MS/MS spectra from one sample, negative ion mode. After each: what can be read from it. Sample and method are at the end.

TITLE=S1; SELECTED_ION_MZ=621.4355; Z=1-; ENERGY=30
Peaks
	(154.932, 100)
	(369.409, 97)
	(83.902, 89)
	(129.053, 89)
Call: Tentative composition C36H61O8-. Some main peaks are unassigned, so the spectrum may be mixed. Retention time: 242 s.

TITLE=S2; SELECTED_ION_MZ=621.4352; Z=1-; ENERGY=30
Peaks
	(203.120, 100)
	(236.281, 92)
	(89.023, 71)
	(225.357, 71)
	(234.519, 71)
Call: The ion is C36H61O8-. A better scan would help confirm this. Some main peaks are unassigned, so the spectrum may be mixed. Retention time: 230 s.

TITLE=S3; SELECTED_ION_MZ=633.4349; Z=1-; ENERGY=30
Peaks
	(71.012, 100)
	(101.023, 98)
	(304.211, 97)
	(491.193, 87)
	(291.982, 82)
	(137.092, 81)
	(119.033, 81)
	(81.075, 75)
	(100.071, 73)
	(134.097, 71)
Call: Tentative composition C37H61O8-. A better scan would help confirm this. Some main peaks are unassigned, so the spectrum may be mixed. Retention time: 220 s.

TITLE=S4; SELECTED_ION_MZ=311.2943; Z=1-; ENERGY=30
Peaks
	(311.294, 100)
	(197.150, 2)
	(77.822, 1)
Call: The ion is C20H39O2-. This ion alone may not settle the call. Retention time: 228 s.

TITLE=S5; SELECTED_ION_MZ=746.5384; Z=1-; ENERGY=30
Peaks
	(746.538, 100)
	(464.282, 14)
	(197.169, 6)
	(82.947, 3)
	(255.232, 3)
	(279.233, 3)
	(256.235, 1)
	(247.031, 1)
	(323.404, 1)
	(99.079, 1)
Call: Tentatively CCCCCCCCC=CCCCCCCCC(=O)OC1CCC2(C)C(CCC3C2CCC2(C)C(C(C)CCC(=O)NCCS(=O)(=O)O)CCC32)C1 or a related isomer (C44H77NO6S, [M-H]-). Class: Steroids and steroid derivatives. Confidence 0.70. Retention time: 241 s.
Peak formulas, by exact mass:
746.538 = C44H76NO6S- (precursor)
464.282 = C26H42NO4S-
279.233 = C18H31O2-
255.232 = C16H31O2-
Candidates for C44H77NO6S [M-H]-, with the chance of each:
CCCCCCCCC=CCCCCCCCC(=O)OC1CCC2(C)C(CCC3C2CCC2(C)C(C(C)CCC(=O)NCCS(=O)(=O)O)CCC32)C1, p=0.70
not listed, p=0.30

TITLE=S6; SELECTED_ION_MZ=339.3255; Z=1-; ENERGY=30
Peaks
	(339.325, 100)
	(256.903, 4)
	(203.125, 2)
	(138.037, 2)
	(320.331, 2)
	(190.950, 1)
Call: Tentative composition C22H43O2-. Retention time: 220 s.

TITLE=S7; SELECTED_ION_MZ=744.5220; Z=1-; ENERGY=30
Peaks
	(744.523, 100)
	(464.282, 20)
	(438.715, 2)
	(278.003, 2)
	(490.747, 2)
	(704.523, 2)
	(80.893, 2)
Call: Tentative composition C44H74NO6S-. This ion alone may not settle the call. Confidence 0.59. Retention time: 223 s.
Peak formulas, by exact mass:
744.523 = C44H74NO6S- (precursor)
464.282 = C26H42NO4S-

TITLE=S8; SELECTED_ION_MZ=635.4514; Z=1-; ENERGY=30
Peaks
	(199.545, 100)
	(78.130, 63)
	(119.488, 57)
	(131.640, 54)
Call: The ion is C37H63O8-. A better scan would help confirm this. Some main peaks are unassigned, so the spectrum may be mixed. Retention time: 241 s.

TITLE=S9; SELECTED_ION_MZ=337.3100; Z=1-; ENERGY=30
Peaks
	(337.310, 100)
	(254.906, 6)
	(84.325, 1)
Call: Tentative composition C22H41O2-. A better scan would help confirm this. Retention time: 231 s.

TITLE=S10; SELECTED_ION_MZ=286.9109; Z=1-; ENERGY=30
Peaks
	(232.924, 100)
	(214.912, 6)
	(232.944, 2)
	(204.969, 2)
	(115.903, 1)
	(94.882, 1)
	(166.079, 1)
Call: Reads as metal adduct ion. Confidence 0.62. Retention time: 236 s.

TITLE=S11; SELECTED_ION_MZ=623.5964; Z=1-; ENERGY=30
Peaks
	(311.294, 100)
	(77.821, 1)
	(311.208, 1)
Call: Tentative composition C40H79O4-. This ion alone may not settle the call. Confidence 0.74. Retention time: 226 s.
Peak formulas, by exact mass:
311.294 = C20H39O2-

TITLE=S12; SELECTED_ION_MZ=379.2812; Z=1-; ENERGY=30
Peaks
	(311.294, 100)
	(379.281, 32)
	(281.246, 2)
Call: Ion C21H40NaO4-, likely [M+Na-2H]- of C21H42O4; structure open. This ion alone may not settle the call. Confidence 0.71. Retention time: 226 s.
Peak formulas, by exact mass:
379.281 = C21H40NaO4- (precursor)
311.294 = C20H39O2- loss of CHNaO2

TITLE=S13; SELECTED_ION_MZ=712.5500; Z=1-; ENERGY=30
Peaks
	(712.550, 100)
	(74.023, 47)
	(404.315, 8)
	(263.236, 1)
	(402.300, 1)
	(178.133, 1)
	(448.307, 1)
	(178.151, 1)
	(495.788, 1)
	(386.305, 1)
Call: Ion C44H74NO6-, likely [M-H]- of C44H75NO6; structure open. Class: Steroids and steroid derivatives. Confidence 0.82. Retention time: 219 s.
Peak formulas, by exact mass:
712.550 = C44H74NO6- (precursor)
404.315 = C25H42NO3-
74.023 = C2H4NO2-
Candidates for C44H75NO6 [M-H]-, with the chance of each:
CCCCCCCCC=CCCCCCCCC(=O)OC1CCC2(C)C(CCC3C2CC(O)C2(C)C(C(C)CCC(=O)NCC(=O)O)CCC32)C1 (in silico), p=0.08
CCCCCCCCC=CCCCCCCCC(=O)OC1CC2C(CCC3CC(O)CCC32C)C2CCC(C(C)CCC(=O)NCC(=O)O)C12C (in silico), p=0.04
not listed, p=0.88

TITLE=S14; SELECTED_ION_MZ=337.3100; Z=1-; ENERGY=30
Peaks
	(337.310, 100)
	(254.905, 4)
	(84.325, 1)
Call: Tentative composition C22H41O2-. A better scan would help confirm this. Retention time: 229 s.

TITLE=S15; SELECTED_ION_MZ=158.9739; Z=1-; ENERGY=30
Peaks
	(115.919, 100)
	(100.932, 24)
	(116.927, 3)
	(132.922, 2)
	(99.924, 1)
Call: Reads as inorganic or metal-containing ion. Confidence 0.80. Retention time: 243 s.

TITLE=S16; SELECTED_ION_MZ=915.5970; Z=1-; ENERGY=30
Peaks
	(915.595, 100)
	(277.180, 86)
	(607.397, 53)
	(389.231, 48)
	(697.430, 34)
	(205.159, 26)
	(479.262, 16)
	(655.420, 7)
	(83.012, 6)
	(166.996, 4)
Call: Tentatively CC(C)(C)c1cc(CCC(=O)OCC(CO)(COC(=O)CCc2cc(C(C)(C)C)c(O)c(C(C)(C)C)c2)COC(=O)CCc2cc(C(C)(C)C)c(O)c(C(C)(C)C)c2)cc(C(C)(C)C)c1O (C56H84O10, [M-H]-). Class: Benzene and substituted derivatives. Confidence 0.62. Retention time: 241 s.
Peak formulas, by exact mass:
915.595 = C56H83O10- (precursor)
697.430 = C41H61O9-
655.420 = C39H59O8-
607.397 = C38H55O6-
479.262 = C26H39O8-
389.231 = C23H33O5-
277.180 = C17H25O3-
205.159 = C14H21O-
Candidates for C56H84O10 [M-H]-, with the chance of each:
CC(C)(C)c1cc(CCC(=O)OCC(CO)(COC(=O)CCc2cc(C(C)(C)C)c(O)c(C(C)(C)C)c2)COC(=O)CCc2cc(C(C)(C)C)c(O)c(C(C)(C)C)c2)cc(C(C)(C)C)c1O, p=0.62
not listed, p=0.38

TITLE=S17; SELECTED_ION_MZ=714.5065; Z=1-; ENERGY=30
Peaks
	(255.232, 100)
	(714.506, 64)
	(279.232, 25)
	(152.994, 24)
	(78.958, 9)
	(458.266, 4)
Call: Ion C39H73NO8P-, likely [M-H]- of C39H74NO8P; structure open. Class: Glycerophospholipids. Confidence 0.99. Retention time: 231 s.
Peak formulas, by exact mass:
714.506 = C39H73NO8P- (precursor)
458.266 = C23H41NO6P-
279.232 = C18H31O2-
255.232 = C16H31O2-
152.994 = C3H6O5P-
78.958 = O3P-
Candidates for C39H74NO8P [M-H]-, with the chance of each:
LNAPE 16:0/N-18:2, CCCCCC=CCC=CCCCCCCCC(=O)NCCOP(=O)(O)OCC(O)COC(=O)CCCCCCCCCCCCCCC, p=0.17
CCCC=CCC=CCCCCCCCC(=O)NCCOP(=O)(O)OCC(O)COC(=O)CCCCCCCCCCCCCCCCC, p=0.04
CCCCC=CCC=CCCCCCCCC(=O)NCCOP(=O)(O)OCC(O)COC(=O)CCCCCCCCCCCCCCCC, p=0.04
CCCCCCC=CCC=CCCCCCCCC(=O)NCCOP(=O)(O)OCC(O)COC(=O)CCCCCCCCCCCCCC, p=0.04
not listed, p=0.71

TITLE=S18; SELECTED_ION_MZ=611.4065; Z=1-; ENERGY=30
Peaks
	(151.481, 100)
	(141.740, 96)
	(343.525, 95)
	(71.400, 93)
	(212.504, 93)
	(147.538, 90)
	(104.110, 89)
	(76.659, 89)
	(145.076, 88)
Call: The ion is C35H60ClO6-. This ion alone may not settle the call. Some main peaks are unassigned, so the spectrum may be mixed. Retention time: 245 s.

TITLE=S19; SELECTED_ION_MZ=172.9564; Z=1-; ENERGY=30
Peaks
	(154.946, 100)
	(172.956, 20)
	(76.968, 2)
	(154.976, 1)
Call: Tentative composition C7H3Cl2O-. Possibly formed in the source. Confidence 0.82. Retention time: 233 s.

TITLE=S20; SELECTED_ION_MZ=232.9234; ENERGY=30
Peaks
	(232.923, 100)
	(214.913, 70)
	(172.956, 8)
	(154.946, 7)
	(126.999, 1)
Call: Reads as inorganic or metal-containing ion. Confidence 0.80. Retention time: 234 s.

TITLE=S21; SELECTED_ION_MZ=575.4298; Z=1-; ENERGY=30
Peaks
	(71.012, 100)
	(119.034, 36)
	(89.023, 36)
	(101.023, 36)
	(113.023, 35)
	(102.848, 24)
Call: Likely Daucosterol, CCC(CCC(C)C1CCC2C3CC=C4CC(OC5OC(CO)C(O)C(O)C5O)CCC4(C)C3CCC12C)C(C)C or a close isomer (C35H60O6, [M-H]-). Class: Steroids and steroid derivatives. Confidence 0.73. Retention time: 244 s.
Peak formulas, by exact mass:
119.034 = C4H7O4-
113.023 = C5H5O3-
101.023 = C4H5O3-
89.023 = C3H5O3-
71.012 = C3H3O2-
Candidates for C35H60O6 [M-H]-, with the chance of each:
Daucosterol, CCC(CCC(C)C1CCC2C3CC=C4CC(OC5OC(CO)C(O)C(O)C5O)CCC4(C)C3CCC12C)C(C)C, p=0.73
Bacosterol-3-O-glucopyranoside, CCC(CCC(C)C1CC=CC2CCC3CC(OC4OC(CO)C(O)C(O)C4O)CCC3(C)C2=CCC1C)C(C)C, p=0.04
not listed, p=0.23

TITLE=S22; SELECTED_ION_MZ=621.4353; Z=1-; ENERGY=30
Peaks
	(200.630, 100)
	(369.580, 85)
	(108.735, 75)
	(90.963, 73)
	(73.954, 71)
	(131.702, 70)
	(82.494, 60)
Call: The ion is C36H61O8-. A better scan would help confirm this. Some main peaks are unassigned, so the spectrum may be mixed. Retention time: 244 s.

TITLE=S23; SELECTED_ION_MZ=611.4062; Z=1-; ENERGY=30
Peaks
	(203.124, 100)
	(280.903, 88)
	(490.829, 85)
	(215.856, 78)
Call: The ion is C35H60ClO6-. This ion alone may not settle the call. Some main peaks are unassigned, so the spectrum may be mixed. Retention time: 240 s.

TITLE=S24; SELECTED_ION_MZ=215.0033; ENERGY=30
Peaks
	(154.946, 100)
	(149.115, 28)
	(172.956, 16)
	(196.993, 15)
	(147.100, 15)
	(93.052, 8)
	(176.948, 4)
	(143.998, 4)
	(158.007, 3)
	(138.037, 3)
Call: Candidate ion formulas, none certain: C8H8ClN2OS- (score 0.41, explains 46%); C10H9Cl2O- (score 0.36, explains 42%); C9H9ClO2P- (score 0.09, explains 47%). The spectrum may be mixed. Retention time: 224 s.

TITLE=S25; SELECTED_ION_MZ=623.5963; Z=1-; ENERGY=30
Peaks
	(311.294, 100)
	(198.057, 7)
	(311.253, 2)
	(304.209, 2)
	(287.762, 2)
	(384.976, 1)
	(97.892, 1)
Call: Tentative composition C40H79O4-. This ion alone may not settle the call. Confidence 0.74. Retention time: 228 s.
Peak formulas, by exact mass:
311.294 = C20H39O2-

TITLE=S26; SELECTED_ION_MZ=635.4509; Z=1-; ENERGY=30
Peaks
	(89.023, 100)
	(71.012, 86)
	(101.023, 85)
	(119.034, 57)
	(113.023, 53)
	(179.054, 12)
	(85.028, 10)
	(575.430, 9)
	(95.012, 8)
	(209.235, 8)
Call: Tentatively Daucosterol, CCC(CCC(C)C1CCC2C3CC=C4CC(OC5OC(CO)C(O)C(O)C5O)CCC4(C)C3CCC12C)C(C)C or a related isomer (C35H60O6, [M+CH3COO]-). Class: Steroids and steroid derivatives. Confidence 0.68. Retention time: 243 s.
Peak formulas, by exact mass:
575.430 = C35H59O6- loss of C2H4O2
179.054 = C6H11O6-
119.034 = C4H7O4-
113.023 = C5H5O3-
101.023 = C4H5O3-
89.023 = C3H5O3-
71.012 = C3H3O2-
Candidates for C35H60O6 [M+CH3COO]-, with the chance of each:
Daucosterol, CCC(CCC(C)C1CCC2C3CC=C4CC(OC5OC(CO)C(O)C(O)C5O)CCC4(C)C3CCC12C)C(C)C, p=0.68
not listed, p=0.32

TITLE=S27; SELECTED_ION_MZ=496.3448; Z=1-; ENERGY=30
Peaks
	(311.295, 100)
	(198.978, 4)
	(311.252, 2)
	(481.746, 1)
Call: Tentative composition C28H50NO4S-. Confidence 0.54. Retention time: 227 s.
Peak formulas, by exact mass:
311.295 = C20H39O2-

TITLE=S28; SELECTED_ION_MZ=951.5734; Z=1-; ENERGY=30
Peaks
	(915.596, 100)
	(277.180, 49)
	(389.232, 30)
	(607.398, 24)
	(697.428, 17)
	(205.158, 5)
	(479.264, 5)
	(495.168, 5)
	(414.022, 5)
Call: Ion C56H84ClO10-, likely [M+Cl]- of C56H84O10; structure open. Confidence 0.82. Retention time: 240 s.
Peak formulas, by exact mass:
915.596 = C56H83O10- loss of HCl
697.428 = C41H61O9-
495.168 = C32H28ClO3-
479.264 = C26H39O8-
389.232 = C23H33O5-
277.180 = C17H25O3-
205.158 = C14H21O-
Candidates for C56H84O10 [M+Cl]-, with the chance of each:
CC(C)(C)c1cc(CCC(=O)OCC(CO)(COC(=O)CCc2cc(C(C)(C)C)c(O)c(C(C)(C)C)c2)COC(=O)CCc2cc(C(C)(C)C)c(O)c(C(C)(C)C)c2)cc(C(C)(C)C)c1O, p=0.50
not listed, p=0.50

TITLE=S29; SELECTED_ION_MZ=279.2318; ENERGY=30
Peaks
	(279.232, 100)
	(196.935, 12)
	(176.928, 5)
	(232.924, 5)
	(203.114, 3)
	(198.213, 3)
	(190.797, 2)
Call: Tentative composition C18H31O2-. Possibly formed in the source. Retention time: 241 s.

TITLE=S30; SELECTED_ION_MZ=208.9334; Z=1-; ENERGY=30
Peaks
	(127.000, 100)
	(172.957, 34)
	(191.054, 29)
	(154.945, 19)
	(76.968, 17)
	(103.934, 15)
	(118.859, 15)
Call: Tentative composition C7H4Cl3O-. A better scan would help confirm this. Some main peaks are unassigned, so the spectrum may be mixed. Retention time: 232 s.

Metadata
Sample origin: Homo sapiens
MS platform: Thermo Q Exactive Plus Orbitrap
Preparation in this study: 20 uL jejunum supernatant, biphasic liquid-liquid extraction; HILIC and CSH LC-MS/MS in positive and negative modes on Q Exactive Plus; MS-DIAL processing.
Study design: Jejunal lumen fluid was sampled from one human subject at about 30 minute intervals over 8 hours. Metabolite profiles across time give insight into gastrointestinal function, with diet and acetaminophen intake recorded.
Method: CSH, negative mode
Material: jejunum lumen supernatant
Time: time point 8
Run details: factor: Time point 8
Study: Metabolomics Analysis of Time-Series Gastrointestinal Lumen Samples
